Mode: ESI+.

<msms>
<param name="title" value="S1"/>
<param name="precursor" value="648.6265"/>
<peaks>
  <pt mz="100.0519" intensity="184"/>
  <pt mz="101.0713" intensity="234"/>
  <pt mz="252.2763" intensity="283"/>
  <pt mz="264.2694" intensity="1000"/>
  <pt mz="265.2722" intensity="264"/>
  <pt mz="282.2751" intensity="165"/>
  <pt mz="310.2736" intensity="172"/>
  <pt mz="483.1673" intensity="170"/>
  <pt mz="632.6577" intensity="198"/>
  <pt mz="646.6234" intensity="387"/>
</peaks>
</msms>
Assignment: Best ion formula, uncertain: C42H82NO3+. Much of the strong signal is not assigned to this ion. Eluted at 11.1 min.

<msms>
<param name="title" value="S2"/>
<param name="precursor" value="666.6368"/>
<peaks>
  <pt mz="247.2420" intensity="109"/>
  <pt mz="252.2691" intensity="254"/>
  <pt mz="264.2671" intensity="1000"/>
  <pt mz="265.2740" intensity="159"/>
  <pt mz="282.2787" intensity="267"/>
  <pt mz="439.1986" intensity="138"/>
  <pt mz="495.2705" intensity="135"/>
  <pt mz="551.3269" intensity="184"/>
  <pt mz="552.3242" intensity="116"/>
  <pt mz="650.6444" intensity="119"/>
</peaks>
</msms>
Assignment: Probably Cer 42:1;O3, C42H83NO4, as [M+H]+. Eluted at 11.1 min.
Fragment ions: 282.2787 C18H36NO+; 264.2671 C18H34N+; 252.2691 C17H34N+; 247.2420 C18H31+

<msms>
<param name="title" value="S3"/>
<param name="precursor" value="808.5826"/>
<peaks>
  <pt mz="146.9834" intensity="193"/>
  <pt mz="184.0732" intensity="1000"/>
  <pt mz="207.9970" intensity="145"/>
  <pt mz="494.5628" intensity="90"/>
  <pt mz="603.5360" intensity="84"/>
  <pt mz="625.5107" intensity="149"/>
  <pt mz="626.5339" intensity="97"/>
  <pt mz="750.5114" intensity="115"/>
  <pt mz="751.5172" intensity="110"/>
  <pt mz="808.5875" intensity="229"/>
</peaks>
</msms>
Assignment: Likely formula C46H82NO8P ([M+H]+, ion C46H83NO8P+). Eluted at 11.2 min.
Fragment ions: 808.5875 precursor; 751.5172 C42H74NO8P+•; 603.5360 C39H71O4+; 494.5628 C34H72N+; 146.9834 C4H4O4P+

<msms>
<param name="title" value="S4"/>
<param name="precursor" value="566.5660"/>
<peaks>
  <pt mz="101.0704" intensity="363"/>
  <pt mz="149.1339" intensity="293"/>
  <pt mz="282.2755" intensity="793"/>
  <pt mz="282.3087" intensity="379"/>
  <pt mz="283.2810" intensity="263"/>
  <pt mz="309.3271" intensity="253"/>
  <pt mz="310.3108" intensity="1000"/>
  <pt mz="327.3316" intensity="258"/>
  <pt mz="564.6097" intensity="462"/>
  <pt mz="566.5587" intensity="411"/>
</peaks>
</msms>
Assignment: By mass alone: 101.0704 C4H9N2O+. No confident formula. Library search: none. Eluted at 11.2 min.

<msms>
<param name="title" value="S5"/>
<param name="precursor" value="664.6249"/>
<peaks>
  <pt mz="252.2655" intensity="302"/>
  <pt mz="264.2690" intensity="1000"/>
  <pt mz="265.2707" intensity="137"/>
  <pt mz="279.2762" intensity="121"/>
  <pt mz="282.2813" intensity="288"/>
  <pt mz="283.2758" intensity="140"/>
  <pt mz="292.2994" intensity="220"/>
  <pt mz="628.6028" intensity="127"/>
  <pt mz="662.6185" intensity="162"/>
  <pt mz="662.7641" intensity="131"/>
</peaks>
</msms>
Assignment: Likely formula C42H81NO4 ([M+H]+, ion C42H82NO4+). Eluted at 11.5 min.

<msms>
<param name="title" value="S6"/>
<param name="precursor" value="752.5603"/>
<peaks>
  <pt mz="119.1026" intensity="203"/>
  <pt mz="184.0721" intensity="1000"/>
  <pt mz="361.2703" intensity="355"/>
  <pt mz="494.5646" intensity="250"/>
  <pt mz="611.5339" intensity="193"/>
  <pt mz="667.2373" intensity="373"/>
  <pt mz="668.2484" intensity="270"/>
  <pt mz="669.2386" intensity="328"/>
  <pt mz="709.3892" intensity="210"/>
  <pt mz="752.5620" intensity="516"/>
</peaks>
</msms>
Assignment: Best ion formula, uncertain: C43H79NO7P+. Eluted at 11.5 min.

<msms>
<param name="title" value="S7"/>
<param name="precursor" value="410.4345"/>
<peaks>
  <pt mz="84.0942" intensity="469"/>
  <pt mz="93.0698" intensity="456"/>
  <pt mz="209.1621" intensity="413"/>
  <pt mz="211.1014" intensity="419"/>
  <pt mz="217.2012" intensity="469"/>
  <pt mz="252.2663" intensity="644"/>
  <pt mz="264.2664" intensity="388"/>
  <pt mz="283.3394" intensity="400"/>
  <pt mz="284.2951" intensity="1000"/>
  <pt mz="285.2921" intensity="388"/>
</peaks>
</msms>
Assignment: Best ion formula, uncertain: C27H56NO+. A better scan would help confirm this. Eluted at 11.6 min.

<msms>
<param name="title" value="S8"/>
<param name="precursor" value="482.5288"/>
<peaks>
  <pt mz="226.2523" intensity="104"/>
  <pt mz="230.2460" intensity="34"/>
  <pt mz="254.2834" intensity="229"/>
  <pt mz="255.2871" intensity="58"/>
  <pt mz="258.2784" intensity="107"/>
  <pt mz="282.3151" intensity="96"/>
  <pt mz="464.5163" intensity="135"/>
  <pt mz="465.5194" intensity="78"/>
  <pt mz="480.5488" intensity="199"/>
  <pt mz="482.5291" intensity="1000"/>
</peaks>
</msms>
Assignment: Likely formula C32H67NO ([M+H]+, ion C32H68NO+). Eluted at 11.6 min.
Structure candidates for C32H67NO [M+H]+, most likely first: N-hexadecylhexadecan-1-amine oxide, CCCCCCCCCCCCCCCC[NH+]([O-])CCCCCCCCCCCCCCCC 26%; CCCCCCCCCCCCCCCCCC[NH+]([O-])CCCCCCCCCCCCCC (in silico) 5%; not listed 69%
Fragment ions: 482.5291 precursor; 464.5163 C32H66N+; 282.3151 C19H40N+; 258.2784 C16H36NO+; 254.2834 C17H36N+; 226.2523 C15H32N+

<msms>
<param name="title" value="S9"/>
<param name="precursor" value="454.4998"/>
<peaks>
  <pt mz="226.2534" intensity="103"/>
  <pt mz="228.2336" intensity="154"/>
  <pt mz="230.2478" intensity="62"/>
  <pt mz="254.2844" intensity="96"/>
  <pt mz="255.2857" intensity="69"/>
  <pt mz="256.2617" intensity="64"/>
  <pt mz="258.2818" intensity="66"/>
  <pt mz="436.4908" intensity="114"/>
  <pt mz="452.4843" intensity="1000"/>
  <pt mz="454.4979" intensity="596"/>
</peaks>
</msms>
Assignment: Likely formula C30H63NO ([M+H]+, ion C30H64NO+). Eluted at 11.7 min.

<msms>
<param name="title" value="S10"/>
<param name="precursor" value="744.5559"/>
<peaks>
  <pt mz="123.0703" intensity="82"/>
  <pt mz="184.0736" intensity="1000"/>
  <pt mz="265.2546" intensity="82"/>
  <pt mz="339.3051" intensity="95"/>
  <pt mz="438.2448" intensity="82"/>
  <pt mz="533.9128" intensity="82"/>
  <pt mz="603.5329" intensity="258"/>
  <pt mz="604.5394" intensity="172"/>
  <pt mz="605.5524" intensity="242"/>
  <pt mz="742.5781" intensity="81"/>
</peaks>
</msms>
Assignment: Best ion formula, uncertain: C41H79NO8P+. Eluted at 11.7 min.
Fragment ions: 605.5524 C39H73O4+; 604.5394 C35H75NO4P+; 603.5329 C39H71O4+; 339.3051 C25H39+

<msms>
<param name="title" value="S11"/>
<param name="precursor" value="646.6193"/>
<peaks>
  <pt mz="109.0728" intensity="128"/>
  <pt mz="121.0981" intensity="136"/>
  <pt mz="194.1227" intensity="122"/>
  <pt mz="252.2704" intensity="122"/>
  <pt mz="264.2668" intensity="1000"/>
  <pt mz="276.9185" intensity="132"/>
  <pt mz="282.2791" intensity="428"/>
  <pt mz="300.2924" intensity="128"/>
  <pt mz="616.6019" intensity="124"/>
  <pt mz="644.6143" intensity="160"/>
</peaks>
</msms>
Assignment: No confident formula. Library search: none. Eluted at 11.8 min.

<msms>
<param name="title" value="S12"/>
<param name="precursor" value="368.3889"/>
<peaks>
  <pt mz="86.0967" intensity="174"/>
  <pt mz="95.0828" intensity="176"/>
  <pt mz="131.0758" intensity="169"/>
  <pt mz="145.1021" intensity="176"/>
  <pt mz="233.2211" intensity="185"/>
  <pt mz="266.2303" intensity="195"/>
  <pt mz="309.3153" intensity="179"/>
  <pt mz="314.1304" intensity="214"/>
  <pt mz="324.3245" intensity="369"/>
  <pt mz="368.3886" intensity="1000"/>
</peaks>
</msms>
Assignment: Best ion formula, uncertain: C24H50NO+. Eluted at 11.9 min.

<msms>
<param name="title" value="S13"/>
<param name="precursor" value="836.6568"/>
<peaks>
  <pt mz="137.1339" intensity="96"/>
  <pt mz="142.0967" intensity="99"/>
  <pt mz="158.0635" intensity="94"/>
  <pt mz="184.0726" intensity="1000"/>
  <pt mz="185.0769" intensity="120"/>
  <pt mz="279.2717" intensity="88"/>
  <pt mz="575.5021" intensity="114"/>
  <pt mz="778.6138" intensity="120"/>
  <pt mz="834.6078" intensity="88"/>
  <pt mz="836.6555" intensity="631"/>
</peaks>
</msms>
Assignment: Best ion formula, uncertain: C49H91NO7P+. A better scan would help confirm this. Eluted at 12.1 min.
Fragment ions: 836.6555 precursor; 778.6138 C46H85NO6P+; 575.5021 C37H67O4+

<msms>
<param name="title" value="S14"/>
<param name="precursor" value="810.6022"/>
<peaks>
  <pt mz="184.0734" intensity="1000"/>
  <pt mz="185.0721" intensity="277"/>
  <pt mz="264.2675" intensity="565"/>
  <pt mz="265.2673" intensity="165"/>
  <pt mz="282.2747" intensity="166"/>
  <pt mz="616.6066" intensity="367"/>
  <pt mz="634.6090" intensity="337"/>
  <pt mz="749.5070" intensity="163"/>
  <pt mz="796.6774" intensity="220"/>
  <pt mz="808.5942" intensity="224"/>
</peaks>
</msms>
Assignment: Probably PC 38:4, C46H84NO8P, as [M+H]+. Eluted at 12.2 min.
Fragment ions: 634.6090 C41H80NO3+; 264.2675 C18H34N+

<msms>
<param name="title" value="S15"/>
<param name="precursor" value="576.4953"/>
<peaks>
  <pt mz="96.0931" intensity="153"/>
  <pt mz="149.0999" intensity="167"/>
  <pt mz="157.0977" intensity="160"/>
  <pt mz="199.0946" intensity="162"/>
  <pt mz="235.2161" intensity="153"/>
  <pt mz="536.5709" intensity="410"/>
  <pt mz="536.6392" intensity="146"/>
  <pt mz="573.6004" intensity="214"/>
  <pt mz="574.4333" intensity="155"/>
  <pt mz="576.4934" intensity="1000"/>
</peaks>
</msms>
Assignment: Best ion formula, uncertain: C34H67NNaO4+. Another ion of the same compound would help confirm this. Eluted at 12.2 min.

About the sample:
Study organism: Pseudomonas aeruginosa group
MS platform: maXis
Sample: health: cystic fibrosis; material: sputum culture in artificial CF medium; setting: pH 7
Data set: WinCF pH Experiments
Keywords: cystic fibrosis
